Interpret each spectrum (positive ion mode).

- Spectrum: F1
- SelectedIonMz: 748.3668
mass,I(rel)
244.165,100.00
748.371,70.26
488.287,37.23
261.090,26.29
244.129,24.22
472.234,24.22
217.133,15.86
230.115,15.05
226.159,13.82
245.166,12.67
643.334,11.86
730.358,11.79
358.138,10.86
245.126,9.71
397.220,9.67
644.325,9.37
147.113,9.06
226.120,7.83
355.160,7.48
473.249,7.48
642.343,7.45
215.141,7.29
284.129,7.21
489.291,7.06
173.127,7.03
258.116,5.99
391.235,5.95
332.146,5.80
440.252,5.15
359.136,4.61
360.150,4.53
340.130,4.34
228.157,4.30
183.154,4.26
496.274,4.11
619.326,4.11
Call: Likely CSCCC(NC(=O)C(N)CCC(=O)O)C(=O)N1CCCC1C(=O)NC(Cc1ccccc1)C(=O)N1CCCC1C(=O)NC(CCCCN)C(=O)O or a close isomer (C35H53N7O9S, [M+H]+). Likely class: Polypeptides. Estimated probability 0.73. It comes off at 182 s.
Peaks:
- 147.113 C6H15N2O2+
- 217.133 C13H17N2O+
- 226.159 C16H20N+
- 244.165 C11H22N3O3+
- 619.326 C30H47N6O6S+
- 730.358 C35H52N7O8S+
- 748.371 C35H54N7O9S+ precursor
Possible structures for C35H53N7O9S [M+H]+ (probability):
- CSCCC(NC(=O)C(N)CCC(=O)O)C(=O)N1CCCC1C(=O)NC(Cc1ccccc1)C(=O)N1CCCC1C(=O)NC(CCCCN)C(=O)O (73%)
- not listed (27%)

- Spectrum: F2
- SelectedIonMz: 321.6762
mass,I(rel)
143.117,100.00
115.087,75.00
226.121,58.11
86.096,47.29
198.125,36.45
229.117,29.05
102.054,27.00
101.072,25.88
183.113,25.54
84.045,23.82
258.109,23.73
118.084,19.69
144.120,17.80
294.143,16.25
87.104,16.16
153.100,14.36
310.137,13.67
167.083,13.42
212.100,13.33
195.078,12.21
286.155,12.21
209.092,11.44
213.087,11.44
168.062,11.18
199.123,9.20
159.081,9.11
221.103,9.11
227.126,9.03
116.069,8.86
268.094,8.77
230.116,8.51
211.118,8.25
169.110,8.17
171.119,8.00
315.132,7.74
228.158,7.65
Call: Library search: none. No formula scored well. Low-mass fragments fit 118.084 C5H12NO2+, 116.069 C5H10NO2+, 115.087 C5H11N2O+, 102.054 C4H8NO2+, 101.072 C4H9N2O+, 86.096 C5H12N+, 84.045 C4H6NO+. Often a marker: 86.096 (leucine or isoleucine immonium), 84.045 (glutamate or glutamine fragment); isomers are possible. It comes off at 182 s.

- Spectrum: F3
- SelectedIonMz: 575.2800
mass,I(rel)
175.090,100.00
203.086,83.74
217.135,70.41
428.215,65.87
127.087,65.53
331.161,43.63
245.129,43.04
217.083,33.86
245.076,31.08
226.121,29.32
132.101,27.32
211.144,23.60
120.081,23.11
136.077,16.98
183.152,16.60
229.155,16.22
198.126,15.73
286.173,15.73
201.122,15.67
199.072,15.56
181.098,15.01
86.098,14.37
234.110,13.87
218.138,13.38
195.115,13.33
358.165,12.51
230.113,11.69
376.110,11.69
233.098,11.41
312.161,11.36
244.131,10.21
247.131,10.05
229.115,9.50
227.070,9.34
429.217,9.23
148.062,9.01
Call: C27H39N6O8+; most likely C27H38N6O8 as [M+H]+. No structure assigned. Estimated probability 0.87. It comes off at 174 s.
Peaks:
- 86.098 C5H12N+
- 120.081 C8H10N+
- 127.087 C6H11N2O+
- 132.101 C6H14NO2+
- 136.077 C8H10NO+
- 181.098 C9H13N2O2+
- 195.115 C15H15+
- 201.122 C9H17N2O3+
- 203.086 C16H11+
- 211.144 C11H19N2O2+
- 217.135 C13H17N2O+
- 229.115 C5H17N4O6+
- 229.155 C11H21N2O3+
- 230.113 C9H16N3O4+
- 245.129 C14H17N2O2+
- 312.161 C19H22NO3+
- 358.165 C20H24NO5+
- 376.110 C17H18N3O7+
Possible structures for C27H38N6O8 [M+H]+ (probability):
- CC(NC(=O)CNC(=O)C1CCCN1C(=O)C1CCCN1C(=O)C(N)Cc1ccccc1)C(=O)NC(CO)C(=O)O (in silico) (14%)
- NC(=O)CCC(NC(=O)C1CCCN1C(=O)C1CCCN1C(=O)C(N)Cc1ccccc1)C(=O)NC(CO)C(=O)O (7%)
- not listed (79%)

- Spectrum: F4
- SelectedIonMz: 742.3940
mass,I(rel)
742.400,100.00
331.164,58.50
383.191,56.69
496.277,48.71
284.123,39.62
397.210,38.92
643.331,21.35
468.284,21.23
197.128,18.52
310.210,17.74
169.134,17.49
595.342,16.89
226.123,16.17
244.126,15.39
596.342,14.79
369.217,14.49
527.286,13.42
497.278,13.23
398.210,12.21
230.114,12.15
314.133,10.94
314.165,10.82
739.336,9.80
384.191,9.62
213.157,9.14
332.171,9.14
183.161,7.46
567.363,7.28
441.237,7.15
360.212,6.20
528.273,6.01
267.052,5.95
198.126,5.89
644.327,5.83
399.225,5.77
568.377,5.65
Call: [M+H]+ of C33H55N7O12; a weak lead is CCC(C)C(NC(=O)C(CCC(=O)O)NC(=O)CNC(=O)C1CCCN1C(=O)C(N)C(C)C)C(=O)NC(C(=O)NC(CCC(=O)O)C(=O)O)C(C)C or something close to it. Estimated probability 0.51. It comes off at 179 s.
Peaks:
- 169.134 C9H17N2O+
- 183.161 C9H19N4+
- 197.128 C10H17N2O2+
- 198.126 C14H16N+
- 244.126 C5H18N5O6+
- 643.331 C28H47N6O11+
- 742.400 C33H56N7O12+ precursor
Possible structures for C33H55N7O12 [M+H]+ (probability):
- CCC(C)C(NC(=O)C(CCC(=O)O)NC(=O)CNC(=O)C1CCCN1C(=O)C(N)C(C)C)C(=O)NC(C(=O)NC(CCC(=O)O)C(=O)O)C(C)C (29%)
- not listed (71%)

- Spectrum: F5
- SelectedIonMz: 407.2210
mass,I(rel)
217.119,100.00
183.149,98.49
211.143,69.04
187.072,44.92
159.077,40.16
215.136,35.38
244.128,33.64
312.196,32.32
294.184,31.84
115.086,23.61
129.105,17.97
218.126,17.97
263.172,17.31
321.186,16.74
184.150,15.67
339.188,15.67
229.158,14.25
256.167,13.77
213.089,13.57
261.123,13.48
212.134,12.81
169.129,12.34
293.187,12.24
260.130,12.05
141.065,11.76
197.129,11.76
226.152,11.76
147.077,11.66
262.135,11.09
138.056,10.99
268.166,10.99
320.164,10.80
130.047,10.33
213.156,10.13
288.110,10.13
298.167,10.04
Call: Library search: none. Tentative formulas, best first: C18H35N2O6S+ 0.12. Low-mass fragments fit 115.086 C5H11N2O+. It comes off at 180 s.

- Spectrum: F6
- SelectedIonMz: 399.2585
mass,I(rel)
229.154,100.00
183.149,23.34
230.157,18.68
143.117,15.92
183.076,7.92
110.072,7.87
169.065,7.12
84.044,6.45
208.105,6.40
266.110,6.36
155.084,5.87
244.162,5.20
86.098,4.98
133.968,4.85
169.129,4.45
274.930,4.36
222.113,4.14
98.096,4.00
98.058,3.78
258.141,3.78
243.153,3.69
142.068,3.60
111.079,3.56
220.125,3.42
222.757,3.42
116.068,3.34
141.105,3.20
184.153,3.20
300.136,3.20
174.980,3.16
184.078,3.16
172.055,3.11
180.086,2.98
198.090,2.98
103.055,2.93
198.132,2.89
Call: Best ion formula, uncertain: C19H35N4O5+. Estimated probability 0.58. It comes off at 173 s.
Peaks:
- 84.044 C4H6NO+
- 86.098 C5H12N+
- 98.096 C6H12N+
- 110.072 C5H8N3+
- 143.117 C7H15N2O+
- 155.084 C12H11+
- 169.065 C12H9O+
- 183.076 C8H11N2O3+
- 183.149 C10H19N2O+
- 222.113 C12H16NO3+
- 229.154 C11H21N2O3+
Possible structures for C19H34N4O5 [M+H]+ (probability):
- CCC(C)C(NC(=O)C1CCCN1C(=O)C(NC(=O)C(C)N)C(C)C)C(=O)O (22%)
- CCC(C)C(NC(=O)C1CCCN1C(=O)C(NC(=O)CN)C(C)CC)C(=O)O (in silico) (3%)
- not listed (75%)

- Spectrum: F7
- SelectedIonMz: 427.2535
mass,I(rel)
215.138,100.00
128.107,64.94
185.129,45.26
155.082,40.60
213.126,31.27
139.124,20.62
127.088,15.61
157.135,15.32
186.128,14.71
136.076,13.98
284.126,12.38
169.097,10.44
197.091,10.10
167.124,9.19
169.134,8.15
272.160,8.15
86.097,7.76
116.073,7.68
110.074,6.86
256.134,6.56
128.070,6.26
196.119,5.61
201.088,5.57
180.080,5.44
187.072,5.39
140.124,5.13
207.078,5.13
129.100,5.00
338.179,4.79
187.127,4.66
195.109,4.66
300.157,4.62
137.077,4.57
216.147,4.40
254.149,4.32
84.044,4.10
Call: C20H35N4O6+; most likely C20H34N4O6 as [M+H]+. No structure assigned. This scan alone may not settle the call. Estimated probability 0.73. It comes off at 180 s.
Peaks:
- 84.044 C4H6NO+
- 86.097 C5H12N+
- 127.088 C6H11N2O+
- 128.070 C6H10NO2+
- 128.107 C7H14NO+
- 136.076 C8H10NO+
- 139.124 C8H15N2+
- 155.082 C7H11N2O2+
- 157.135 C8H17N2O+
- 169.097 C8H13N2O2+
- 169.134 C9H17N2O+
- 180.080 C13H10N+
- 185.129 C9H17N2O2+
- 186.128 C13H16N+
- 187.072 C7H11N2O4+
- 195.109 C5H15N4O4+
- 196.119 C7H18NO5+
- 197.091 C9H13N2O3+
- 201.088 C8H13N2O4+
- 207.078 C10H11N2O3+
- 215.138 C10H19N2O3+
- 254.149 C12H20N3O3+
- 272.160 C12H22N3O4+

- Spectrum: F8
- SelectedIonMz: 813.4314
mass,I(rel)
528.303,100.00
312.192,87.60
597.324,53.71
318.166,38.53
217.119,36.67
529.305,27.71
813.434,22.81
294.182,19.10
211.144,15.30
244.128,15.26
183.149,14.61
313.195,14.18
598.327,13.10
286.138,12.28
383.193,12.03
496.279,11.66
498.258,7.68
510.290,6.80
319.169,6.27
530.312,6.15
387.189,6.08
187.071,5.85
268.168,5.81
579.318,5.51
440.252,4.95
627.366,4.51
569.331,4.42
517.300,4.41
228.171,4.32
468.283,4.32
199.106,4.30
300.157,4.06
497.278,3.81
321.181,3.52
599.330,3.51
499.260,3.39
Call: C36H61N8O13+; most likely C36H60N8O13 as [M+H]+. No structure assigned. Estimated probability 0.81. It comes off at 179 s.
Peaks:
- 183.149 C10H19N2O+
- 211.144 C11H19N2O2+
- 228.171 C11H22N3O2+
- 813.434 C36H61N8O13+ precursor

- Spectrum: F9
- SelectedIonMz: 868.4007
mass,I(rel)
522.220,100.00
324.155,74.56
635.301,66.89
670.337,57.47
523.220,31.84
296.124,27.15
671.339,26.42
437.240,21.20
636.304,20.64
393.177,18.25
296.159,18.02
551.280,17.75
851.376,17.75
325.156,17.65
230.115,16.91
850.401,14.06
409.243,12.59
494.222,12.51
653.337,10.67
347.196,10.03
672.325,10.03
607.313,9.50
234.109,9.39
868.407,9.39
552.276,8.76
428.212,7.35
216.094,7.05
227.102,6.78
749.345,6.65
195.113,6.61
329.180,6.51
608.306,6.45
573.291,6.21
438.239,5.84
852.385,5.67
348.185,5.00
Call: Best ion formula, uncertain: C37H58N9O15+. Estimated probability 0.79. It comes off at 179 s.
Peaks:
- 195.113 C10H15N2O2+
- 749.345 C33H49N8O12+
- 850.401 C37H56N9O14+
- 851.376 C37H55N8O15+
- 868.407 C37H58N9O15+ precursor

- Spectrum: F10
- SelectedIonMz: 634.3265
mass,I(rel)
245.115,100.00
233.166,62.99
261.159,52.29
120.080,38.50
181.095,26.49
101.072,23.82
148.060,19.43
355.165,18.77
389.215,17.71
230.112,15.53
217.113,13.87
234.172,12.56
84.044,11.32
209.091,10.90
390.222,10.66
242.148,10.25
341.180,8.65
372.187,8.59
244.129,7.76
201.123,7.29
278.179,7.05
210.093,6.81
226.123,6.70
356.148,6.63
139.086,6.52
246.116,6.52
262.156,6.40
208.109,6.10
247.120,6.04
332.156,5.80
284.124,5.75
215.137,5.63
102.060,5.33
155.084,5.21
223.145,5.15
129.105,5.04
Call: Best ion formula, uncertain: C30H45N6O9+. The selected precursor is its M+1 isotope peak. Estimated probability 0.64. It comes off at 178 s.

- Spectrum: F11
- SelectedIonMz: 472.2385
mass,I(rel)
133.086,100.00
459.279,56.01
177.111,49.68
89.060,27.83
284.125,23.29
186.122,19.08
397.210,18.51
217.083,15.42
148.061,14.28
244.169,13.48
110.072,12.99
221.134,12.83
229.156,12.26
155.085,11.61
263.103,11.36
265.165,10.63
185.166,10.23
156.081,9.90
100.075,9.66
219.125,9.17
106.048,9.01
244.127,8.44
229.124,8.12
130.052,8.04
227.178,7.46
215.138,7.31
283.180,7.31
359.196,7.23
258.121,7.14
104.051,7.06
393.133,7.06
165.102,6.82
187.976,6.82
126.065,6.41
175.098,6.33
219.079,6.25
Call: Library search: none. No formula scored well. Mass differences fit C2H5NO2 to 397.210. Low-mass fragments fit 106.048 C3H8NO3+, 89.060 C4H9O2+. Often a marker: 89.060 (polyethylene glycol unit); isomers are possible. It comes off at 182 s.

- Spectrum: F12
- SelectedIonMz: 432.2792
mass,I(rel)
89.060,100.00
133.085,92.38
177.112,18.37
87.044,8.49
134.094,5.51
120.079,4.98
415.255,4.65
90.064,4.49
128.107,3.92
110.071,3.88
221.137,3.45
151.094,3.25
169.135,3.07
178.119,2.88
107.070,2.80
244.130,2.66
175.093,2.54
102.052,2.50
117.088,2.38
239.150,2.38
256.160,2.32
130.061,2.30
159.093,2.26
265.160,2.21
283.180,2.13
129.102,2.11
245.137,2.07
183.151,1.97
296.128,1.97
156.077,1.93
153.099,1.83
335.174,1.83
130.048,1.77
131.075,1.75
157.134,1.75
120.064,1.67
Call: Likely Nonaethylene glycol, OCCOCCOCCOCCOCCOCCOCCOCCOCCO (C18H38O10, [M+NH4]+). Likely class: Organooxygen compounds. Estimated probability 0.85. It comes off at 176 s.
Peaks:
- 87.044 C4H7O2+
- 89.060 C4H9O2+ (*CCOCCO)
- 133.085 C6H13O3+ (*CCOCCOCCO)
- 177.112 C8H17O4+ (*CCOCCOCCOCCO)
- 415.255 C18H39O10+
Possible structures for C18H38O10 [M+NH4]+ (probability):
- Nonaethylene glycol, OCCOCCOCCOCCOCCOCCOCCOCCOCCO (85%)
- not listed (15%)

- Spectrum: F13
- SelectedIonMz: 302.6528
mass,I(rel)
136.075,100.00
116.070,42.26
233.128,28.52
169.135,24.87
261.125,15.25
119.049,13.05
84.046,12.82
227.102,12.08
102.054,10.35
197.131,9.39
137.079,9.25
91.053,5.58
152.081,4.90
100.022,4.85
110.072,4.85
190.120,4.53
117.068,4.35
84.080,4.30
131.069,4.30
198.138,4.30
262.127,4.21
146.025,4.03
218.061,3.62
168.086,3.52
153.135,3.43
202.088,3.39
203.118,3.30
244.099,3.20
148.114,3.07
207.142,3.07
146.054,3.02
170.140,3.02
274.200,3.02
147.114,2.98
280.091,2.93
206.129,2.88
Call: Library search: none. No formula scored well. Low-mass fragments fit 102.054 C4H8NO2+, 84.046 C4H6NO+. It comes off at 174 s.

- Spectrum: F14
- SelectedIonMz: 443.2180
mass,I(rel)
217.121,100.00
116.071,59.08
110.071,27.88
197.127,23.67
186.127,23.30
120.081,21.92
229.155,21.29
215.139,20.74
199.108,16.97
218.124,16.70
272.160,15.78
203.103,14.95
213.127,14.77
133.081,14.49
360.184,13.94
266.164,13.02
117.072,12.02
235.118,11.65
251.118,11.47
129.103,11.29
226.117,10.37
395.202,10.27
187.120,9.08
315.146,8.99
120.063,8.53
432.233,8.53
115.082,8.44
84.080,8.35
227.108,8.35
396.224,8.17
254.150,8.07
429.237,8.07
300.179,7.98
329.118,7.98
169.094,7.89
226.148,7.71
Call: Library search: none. Tentative formulas, best first: C24H31N2O6+ 0.25. Low-mass fragments fit 116.071 C5H10NO2+, 84.080 C5H10N+. It comes off at 179 s.

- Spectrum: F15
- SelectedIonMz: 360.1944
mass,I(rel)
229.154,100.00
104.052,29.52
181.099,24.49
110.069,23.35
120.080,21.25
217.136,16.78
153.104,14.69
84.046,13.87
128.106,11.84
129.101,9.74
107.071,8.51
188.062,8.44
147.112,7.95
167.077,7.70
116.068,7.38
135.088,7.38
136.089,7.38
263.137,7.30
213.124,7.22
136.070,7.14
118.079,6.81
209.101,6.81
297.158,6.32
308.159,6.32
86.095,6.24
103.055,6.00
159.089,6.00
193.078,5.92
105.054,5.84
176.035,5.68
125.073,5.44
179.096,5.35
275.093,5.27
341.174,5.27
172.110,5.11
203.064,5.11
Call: C16H30N3O4S+; most likely C16H29N3O4S as [M+H]+. No structure assigned. This scan alone may not settle the call. Estimated probability 0.86. It comes off at 174 s.
Peaks:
- 84.046 C4H6NO+
- 86.095 C5H12N+
- 103.055 C8H7+
- 104.052 C4H10NS+
- 107.071 C4H11O3+
- 120.080 C8H10N+
- 128.106 C7H14NO+
- 129.101 C6H13N2O+
- 136.070 C3H10N3O3+
- 147.112 C6H15N2O2+
- 153.104 C8H13N2O+
- 176.035 C9H6NO3+
- 209.101 C12H17OS+
- 213.124 C10H17N2O3+
- 229.154 C11H21N2O3+
- 263.137 C14H19N2O3+
Possible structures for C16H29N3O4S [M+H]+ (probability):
- Met-Pro-Ile, CCC(C)C(NC(=O)C1CCCN1C(=O)C(N)CCSC)C(=O)O (21%)
- Met-Pro-Leu, CSCCC(N)C(=O)N1CCCC1C(=O)NC(CC(C)C)C(=O)O (17%)
- not listed (62%)

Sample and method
Mass spectrometer: maXis
Treatment: Tyrosocholic acid
Time: 12 h
Setting: bioreactor
Title: Bile Acid Bioreactor Samples
Accession: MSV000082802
